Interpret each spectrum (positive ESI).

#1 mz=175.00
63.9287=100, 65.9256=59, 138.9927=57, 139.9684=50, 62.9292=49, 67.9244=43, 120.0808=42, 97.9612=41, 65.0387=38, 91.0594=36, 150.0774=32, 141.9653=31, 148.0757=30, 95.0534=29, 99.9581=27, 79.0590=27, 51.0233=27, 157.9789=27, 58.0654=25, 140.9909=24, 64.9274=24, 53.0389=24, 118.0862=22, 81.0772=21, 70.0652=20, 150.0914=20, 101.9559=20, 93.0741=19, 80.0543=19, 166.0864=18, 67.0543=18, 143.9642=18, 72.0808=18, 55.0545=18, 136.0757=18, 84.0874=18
Likely inorganic or metal-containing ion. This scan alone may not settle the call. Estimated probability 0.78. RT 444 s.

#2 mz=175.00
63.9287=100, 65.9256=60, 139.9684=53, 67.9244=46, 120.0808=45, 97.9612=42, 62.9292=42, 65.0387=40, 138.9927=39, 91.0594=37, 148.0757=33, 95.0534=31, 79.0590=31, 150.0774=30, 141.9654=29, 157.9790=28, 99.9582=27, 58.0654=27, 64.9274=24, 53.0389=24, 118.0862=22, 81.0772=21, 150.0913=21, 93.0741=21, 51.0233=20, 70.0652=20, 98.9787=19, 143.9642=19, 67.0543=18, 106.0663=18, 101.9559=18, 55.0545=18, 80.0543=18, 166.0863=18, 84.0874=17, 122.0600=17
Likely inorganic or metal-containing ion. This scan alone may not settle the call. Estimated probability 0.78. RT 444 s.

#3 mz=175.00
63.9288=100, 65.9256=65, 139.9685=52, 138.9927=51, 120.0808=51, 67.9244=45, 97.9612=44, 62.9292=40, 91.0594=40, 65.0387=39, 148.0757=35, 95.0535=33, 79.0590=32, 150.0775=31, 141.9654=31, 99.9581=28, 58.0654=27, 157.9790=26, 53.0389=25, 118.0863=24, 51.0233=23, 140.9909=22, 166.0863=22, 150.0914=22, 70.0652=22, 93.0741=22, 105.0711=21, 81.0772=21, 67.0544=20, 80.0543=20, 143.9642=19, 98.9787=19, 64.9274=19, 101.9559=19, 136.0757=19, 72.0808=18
Likely inorganic or metal-containing ion. This scan alone may not settle the call. Estimated probability 0.78. RT 445 s.

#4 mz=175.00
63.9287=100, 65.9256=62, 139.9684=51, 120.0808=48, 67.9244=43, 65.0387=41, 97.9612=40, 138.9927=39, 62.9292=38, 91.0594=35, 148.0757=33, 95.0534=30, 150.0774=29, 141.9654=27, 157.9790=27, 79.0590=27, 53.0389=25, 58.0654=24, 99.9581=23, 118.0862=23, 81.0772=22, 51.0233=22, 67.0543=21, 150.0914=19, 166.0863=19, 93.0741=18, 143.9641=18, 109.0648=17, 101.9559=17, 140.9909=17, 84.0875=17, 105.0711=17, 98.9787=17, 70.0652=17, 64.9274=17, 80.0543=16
Likely inorganic or metal-containing ion. This scan alone may not settle the call. Estimated probability 0.78. RT 445 s.

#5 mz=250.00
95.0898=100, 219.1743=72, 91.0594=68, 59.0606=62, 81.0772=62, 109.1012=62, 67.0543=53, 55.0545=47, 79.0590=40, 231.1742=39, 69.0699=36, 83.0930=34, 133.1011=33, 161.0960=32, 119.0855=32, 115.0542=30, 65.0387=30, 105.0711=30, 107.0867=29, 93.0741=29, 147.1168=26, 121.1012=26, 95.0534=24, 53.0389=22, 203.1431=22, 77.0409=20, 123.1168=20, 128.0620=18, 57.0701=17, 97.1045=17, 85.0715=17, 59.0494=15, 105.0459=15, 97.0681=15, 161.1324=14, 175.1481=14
Likely siloxane background ion. This scan alone may not settle the call. Estimated probability 0.93. RT 882 s.

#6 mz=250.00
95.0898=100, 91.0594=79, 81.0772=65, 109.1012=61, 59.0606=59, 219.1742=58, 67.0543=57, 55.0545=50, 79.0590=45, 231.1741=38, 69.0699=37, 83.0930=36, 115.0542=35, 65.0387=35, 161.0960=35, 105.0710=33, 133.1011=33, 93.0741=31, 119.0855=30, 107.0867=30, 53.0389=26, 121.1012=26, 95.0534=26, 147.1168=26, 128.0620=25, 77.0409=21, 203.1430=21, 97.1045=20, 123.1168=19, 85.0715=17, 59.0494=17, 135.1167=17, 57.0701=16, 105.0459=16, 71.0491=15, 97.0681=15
Likely siloxane background ion. This scan alone may not settle the call. Estimated probability 0.93. RT 882 s.

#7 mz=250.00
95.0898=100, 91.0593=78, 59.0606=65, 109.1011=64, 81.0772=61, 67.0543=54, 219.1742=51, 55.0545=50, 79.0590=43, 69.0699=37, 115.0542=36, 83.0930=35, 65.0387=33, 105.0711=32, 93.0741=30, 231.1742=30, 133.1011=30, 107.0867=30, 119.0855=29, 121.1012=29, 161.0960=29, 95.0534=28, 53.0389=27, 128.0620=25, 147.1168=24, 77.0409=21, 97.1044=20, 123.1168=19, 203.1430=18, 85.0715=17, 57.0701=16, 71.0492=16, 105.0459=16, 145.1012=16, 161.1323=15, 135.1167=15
Likely siloxane background ion. This scan alone may not settle the call. Estimated probability 0.93. RT 883 s.

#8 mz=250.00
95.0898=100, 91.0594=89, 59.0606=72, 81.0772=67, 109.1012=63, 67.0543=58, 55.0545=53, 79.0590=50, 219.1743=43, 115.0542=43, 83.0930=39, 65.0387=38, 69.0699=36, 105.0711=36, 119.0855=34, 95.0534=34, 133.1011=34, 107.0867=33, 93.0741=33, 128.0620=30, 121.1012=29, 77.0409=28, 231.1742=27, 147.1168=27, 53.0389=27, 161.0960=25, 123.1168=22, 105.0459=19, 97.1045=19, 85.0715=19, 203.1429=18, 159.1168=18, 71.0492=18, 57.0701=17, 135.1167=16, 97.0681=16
Likely siloxane background ion. This scan alone may not settle the call. Estimated probability 0.93. RT 883 s.

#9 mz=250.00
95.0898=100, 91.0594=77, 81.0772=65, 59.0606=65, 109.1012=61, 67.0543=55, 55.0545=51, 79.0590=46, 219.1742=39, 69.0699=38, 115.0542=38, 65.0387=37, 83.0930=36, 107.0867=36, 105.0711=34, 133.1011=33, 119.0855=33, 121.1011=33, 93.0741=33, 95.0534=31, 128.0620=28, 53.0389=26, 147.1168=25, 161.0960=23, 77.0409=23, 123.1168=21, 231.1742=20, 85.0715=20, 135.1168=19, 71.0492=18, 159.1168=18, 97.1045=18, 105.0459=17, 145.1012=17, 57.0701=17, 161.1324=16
Likely siloxane background ion. This scan alone may not settle the call. Estimated probability 0.93. RT 884 s.

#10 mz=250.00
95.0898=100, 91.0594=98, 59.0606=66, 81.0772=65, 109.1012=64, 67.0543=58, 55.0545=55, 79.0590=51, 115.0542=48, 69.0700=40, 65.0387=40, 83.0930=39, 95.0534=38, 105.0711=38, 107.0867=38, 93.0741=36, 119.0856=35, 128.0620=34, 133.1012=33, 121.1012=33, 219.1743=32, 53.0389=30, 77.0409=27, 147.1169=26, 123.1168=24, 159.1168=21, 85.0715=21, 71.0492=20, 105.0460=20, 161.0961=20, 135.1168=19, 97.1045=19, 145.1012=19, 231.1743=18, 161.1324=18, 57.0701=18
Likely siloxane background ion. This scan alone may not settle the call. Estimated probability 0.93. RT 885 s.

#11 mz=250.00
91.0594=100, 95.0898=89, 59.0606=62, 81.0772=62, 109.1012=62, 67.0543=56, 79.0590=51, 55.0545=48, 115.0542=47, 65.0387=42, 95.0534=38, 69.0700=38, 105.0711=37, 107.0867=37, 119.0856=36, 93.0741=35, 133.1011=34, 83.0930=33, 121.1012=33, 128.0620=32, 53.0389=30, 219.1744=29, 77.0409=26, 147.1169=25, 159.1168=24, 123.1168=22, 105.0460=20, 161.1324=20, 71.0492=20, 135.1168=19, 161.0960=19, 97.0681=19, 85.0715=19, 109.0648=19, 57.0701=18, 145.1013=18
Likely siloxane background ion. This scan alone may not settle the call. Estimated probability 0.93. RT 885 s.

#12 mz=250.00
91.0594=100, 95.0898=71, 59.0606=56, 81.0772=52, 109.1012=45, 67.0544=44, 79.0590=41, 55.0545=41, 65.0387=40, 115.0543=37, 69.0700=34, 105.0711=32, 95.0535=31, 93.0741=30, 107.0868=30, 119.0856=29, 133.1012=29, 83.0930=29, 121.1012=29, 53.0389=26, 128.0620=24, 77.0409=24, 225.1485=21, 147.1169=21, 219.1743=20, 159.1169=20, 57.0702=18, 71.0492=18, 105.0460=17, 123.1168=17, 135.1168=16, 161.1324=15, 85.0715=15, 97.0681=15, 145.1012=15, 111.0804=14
Likely siloxane background ion. This scan alone may not settle the call. Estimated probability 0.93. RT 886 s.

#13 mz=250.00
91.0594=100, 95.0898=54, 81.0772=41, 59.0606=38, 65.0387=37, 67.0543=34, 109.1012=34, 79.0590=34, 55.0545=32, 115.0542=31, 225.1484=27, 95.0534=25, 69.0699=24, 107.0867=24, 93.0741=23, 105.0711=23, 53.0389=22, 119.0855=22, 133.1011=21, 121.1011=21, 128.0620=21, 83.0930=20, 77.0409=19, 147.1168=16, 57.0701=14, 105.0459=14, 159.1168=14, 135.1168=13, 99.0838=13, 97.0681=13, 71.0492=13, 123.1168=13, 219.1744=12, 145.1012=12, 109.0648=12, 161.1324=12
Likely siloxane background ion. This scan alone may not settle the call. Estimated probability 0.93. RT 886 s.

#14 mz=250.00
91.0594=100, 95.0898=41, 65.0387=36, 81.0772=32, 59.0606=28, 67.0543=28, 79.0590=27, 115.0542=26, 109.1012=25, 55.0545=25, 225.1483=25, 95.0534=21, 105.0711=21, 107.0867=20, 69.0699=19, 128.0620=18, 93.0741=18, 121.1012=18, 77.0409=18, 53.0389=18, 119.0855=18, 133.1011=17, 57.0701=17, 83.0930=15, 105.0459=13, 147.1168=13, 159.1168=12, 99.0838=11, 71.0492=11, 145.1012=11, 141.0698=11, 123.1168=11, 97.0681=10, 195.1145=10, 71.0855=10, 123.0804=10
Likely siloxane background ion. This scan alone may not settle the call. Estimated probability 0.93. RT 887 s.

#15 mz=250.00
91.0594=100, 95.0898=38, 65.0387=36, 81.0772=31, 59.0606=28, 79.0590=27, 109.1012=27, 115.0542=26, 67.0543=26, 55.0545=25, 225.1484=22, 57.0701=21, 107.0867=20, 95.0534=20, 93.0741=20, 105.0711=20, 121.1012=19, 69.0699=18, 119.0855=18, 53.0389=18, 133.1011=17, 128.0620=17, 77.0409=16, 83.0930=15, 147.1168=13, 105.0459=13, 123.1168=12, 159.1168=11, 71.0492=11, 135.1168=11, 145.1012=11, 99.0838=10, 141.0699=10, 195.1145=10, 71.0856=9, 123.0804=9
Likely siloxane background ion. This scan alone may not settle the call. Estimated probability 0.93. RT 888 s.

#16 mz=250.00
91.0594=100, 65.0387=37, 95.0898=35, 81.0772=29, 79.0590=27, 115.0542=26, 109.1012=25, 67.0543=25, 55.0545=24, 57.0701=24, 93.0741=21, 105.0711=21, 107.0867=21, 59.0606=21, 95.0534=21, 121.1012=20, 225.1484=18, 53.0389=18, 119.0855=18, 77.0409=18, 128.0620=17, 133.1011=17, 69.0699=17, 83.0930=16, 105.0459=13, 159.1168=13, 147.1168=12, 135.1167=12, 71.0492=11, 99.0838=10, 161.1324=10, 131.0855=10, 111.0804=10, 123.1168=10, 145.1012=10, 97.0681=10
Likely siloxane background ion. This scan alone may not settle the call. Estimated probability 0.93. RT 888 s.

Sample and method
Source given for the study: Air samples (PM2.5)
Mass spectrometer: Q Exactive HF-X
Material: PM2.5 air particulate
Extract: water (water-soluble organic compounds)
Dataset: MCOH LC-Orbitrap HRMS ESI+ WSOC Dataset
